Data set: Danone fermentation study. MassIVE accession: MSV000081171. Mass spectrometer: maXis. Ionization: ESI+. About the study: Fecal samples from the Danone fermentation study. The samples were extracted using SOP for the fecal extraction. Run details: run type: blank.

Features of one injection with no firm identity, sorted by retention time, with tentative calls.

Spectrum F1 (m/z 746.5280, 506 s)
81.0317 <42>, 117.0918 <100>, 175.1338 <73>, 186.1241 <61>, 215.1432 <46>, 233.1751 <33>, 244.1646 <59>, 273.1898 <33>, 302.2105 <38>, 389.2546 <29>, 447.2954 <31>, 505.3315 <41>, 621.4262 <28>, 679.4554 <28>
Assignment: Formula: undetermined. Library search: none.

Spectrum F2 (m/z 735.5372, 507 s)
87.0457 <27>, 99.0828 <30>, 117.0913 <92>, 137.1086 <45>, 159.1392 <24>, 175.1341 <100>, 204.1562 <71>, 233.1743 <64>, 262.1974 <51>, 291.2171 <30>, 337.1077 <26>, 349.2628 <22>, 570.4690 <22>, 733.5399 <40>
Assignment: Fragments with one fitting formula: 159.1392 C9H19O2+, 137.1086 C8H13N2+. Formula: undetermined. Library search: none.

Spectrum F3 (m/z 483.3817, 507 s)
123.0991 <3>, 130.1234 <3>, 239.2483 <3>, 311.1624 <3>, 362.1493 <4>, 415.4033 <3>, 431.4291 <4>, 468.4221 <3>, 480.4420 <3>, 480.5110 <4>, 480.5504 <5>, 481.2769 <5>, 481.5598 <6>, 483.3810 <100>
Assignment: Best ion formula, uncertain: C30H52NaO3+. Another ion of the same compound would help confirm this.

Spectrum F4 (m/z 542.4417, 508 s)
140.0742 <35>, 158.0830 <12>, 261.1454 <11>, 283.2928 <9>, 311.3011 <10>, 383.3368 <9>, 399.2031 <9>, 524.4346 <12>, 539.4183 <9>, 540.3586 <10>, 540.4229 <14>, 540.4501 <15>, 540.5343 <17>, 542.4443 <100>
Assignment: Precursor loses H2O to 524.4346. Formula: undetermined. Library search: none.

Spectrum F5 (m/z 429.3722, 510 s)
119.0879 <7>, 121.1017 <6> = C9H13+, 123.1192 <5>, 175.1109 <15>, 183.1176 <7> = C14H15+, 185.1347 <7> = C14H17+, 189.1275 <8> = C13H17O+, 229.1605 <7> = C16H21O+, 271.2106 <6>, 393.3528 <10> = C29H45+ (loss of 2 H2O), 411.3621 <44> = C29H47O+ (loss of H2O), 412.3682 <11>, 427.3037 <15>, 429.3744 <100> = C29H49O2+ precursor
Assignment: Best ion formula, uncertain: C29H49O2+. Confidence 0.83.

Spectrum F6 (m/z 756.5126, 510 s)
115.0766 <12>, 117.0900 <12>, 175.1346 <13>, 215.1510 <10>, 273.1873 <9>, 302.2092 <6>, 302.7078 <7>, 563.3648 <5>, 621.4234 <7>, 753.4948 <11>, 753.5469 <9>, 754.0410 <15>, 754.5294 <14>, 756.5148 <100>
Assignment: Fragments with one fitting formula: 115.0766 C6H11O2+. Formula: undetermined. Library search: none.

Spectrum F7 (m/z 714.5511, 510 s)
258.2424 <24> = C15H32NO2+, 259.2476 <23>, 262.2542 <58> = C18H32N+, 263.2531 <34>, 276.2717 <86> = C19H34N+, 397.3121 <17>, 516.4767 <26>, 517.4839 <31> = C31H65O5+, 534.4891 <100> = C34H64NO3+, 535.4904 <38>, 696.5338 <100>, 697.5496 <73> = C40H75NO8+•, 698.5524 <24>, 711.4664 <16>
Assignment: Likely formula C40H75NO9 ([M+H]+, ion C40H76NO9+). Likely class: Sphingolipids. Confidence 0.78.

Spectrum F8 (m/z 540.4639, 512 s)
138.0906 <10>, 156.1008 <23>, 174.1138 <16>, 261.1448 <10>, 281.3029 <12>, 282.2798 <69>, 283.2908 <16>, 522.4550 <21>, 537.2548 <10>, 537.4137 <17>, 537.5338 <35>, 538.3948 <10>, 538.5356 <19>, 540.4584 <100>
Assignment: Precursor loses H2O to 522.4550. Formula: undetermined. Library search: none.

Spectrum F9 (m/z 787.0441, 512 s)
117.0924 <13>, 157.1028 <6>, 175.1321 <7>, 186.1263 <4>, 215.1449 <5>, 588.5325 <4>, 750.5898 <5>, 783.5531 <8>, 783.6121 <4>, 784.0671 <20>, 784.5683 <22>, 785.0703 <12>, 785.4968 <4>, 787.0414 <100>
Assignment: Fragments with one fitting formula: 157.1028 C12H13+, 117.0924 C6H13O2+. Formula: undetermined. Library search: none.

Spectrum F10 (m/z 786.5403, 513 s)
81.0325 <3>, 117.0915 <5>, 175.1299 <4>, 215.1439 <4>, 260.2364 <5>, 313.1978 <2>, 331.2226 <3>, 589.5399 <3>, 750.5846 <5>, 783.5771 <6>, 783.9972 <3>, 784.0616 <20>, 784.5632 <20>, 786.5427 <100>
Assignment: Best ion formula, uncertain: C46H77NO7P+. This scan alone may not settle the call.

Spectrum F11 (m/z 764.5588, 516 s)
87.0460 <23>, 99.0804 <12> = C6H11O+, 108.0875 <33>, 115.0747 <16>, 117.0919 <100> = C6H13O2+, 137.1104 <13>, 157.1235 <13> = C9H17O2+, 166.1284 <17>, 175.1340 <70> = C9H19O3+, 204.1548 <36>, 233.1751 <60> = C12H25O4+, 262.1954 <16>, 291.2165 <17>, 761.5082 <11>
Assignment: Tentatively the lipid PC 36:4 (C44H80NO8P, [M+H-H2O]+). This scan alone may not settle the call. Confidence 0.67.

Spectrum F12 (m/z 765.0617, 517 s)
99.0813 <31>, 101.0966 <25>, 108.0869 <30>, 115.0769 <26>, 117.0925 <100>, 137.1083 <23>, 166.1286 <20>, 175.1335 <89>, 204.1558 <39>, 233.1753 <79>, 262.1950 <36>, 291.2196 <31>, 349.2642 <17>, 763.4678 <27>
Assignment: Fragments with one fitting formula: 137.1083 C8H13N2+, 117.0925 C6H13O2+, 115.0769 C6H11O2+. Formula: undetermined. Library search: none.

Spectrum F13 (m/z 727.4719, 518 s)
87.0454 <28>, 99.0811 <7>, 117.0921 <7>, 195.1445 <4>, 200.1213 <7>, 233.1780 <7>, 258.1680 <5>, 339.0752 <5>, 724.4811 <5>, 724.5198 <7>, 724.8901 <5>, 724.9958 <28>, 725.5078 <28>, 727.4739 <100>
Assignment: Fragments with one fitting formula: 117.0921 C6H13O2+, 87.0454 C4H7O2+. Formula: undetermined. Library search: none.

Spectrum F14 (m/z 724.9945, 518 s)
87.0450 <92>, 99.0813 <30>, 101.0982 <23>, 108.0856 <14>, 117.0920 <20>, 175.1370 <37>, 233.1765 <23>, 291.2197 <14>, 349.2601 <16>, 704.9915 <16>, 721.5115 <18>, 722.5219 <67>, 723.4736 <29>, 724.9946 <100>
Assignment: Precursor loses HF to 704.9915. Fragments with one fitting formula: 87.0450 C4H7O2+. Formula: undetermined. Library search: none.

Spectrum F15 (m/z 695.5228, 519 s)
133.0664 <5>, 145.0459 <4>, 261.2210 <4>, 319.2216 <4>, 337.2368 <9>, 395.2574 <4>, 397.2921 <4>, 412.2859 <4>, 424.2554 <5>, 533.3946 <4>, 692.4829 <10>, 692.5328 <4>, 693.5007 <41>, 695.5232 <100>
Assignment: The ion is C42H72NaO6+. Another ion of the same compound would help confirm this.
